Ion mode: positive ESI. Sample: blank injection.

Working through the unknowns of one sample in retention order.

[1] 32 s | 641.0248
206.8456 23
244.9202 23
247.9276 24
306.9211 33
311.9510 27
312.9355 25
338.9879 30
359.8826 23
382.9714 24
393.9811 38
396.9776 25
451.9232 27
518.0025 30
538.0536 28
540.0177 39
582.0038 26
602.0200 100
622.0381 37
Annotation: Reads as inorganic or metal-containing ion. Confidence 0.65.

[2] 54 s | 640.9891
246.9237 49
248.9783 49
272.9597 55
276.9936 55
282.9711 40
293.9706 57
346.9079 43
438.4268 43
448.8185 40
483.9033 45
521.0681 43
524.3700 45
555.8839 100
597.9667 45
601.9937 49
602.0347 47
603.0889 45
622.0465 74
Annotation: Reads as inorganic or metal-containing ion. Confidence 0.65.

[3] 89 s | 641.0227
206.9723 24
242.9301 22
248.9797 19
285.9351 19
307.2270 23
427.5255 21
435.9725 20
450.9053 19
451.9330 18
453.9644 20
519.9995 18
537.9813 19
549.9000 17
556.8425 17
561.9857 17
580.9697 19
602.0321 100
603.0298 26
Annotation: Reads as inorganic or metal-containing ion. Confidence 0.65.

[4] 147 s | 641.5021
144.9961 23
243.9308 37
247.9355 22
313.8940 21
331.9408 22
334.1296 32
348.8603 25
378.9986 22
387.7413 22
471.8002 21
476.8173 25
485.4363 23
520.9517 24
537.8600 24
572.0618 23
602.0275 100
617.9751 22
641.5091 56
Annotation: Reads as inorganic or metal-containing ion. Confidence 0.65.

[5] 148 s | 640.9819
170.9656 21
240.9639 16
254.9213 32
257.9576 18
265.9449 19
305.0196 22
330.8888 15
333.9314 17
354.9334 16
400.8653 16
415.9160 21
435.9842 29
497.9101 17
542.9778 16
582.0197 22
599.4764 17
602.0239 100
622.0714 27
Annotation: Reads as inorganic or metal-containing ion. Confidence 0.65.

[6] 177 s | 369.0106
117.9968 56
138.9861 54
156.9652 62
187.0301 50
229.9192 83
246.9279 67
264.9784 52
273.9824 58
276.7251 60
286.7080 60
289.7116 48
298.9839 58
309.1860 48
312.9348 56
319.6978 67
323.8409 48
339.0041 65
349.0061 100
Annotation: Reads as inorganic or metal-containing ion. Confidence 0.65.

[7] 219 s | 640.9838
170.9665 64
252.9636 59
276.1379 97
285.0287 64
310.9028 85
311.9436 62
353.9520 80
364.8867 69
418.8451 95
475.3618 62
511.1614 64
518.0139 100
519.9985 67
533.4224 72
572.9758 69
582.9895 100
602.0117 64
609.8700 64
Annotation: Reads as inorganic or metal-containing ion. Confidence 0.65.

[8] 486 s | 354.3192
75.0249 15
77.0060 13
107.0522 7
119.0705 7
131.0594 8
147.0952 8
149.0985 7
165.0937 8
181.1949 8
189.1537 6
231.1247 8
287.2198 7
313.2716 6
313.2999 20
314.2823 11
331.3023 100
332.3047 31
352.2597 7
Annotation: Unassigned.

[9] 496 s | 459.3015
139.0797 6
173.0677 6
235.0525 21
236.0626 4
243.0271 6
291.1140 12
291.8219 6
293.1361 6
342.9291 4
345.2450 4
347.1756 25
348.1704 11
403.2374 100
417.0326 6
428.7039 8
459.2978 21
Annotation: Ion formula probably C28H44O3P+. This scan alone may not settle the call. Confidence 0.81.
Peaks:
235.0525 C12H12O3P+
291.1140 C16H20O3P+
347.1756 C20H28O3P+
403.2374 C24H36O3P+
459.2978 precursor

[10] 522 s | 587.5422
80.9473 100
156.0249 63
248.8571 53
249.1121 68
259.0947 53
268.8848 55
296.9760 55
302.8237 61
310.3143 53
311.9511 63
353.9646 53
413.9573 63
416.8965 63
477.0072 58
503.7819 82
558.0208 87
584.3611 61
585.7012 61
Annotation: Reads as inorganic or metal-containing ion. Confidence 0.65.

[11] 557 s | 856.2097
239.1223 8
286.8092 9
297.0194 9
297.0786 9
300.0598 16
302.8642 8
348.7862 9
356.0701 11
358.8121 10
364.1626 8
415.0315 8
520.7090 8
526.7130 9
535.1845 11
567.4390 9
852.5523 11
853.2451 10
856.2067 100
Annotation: Ion formula probably C42H40NaO18+. What was isolated is the M+1 isotope of that ion.

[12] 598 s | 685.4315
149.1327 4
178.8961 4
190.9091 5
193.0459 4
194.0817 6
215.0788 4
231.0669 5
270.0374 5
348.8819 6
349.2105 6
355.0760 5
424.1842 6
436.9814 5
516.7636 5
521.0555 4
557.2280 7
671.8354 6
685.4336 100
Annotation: Ion formula probably C42H63NaO4P+. Another ion of the same compound would help confirm this.

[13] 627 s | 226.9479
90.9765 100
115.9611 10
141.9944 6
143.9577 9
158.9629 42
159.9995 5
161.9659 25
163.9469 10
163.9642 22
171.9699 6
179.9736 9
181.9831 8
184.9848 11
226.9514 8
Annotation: Reads as inorganic or metal-containing ion. Confidence 0.80.
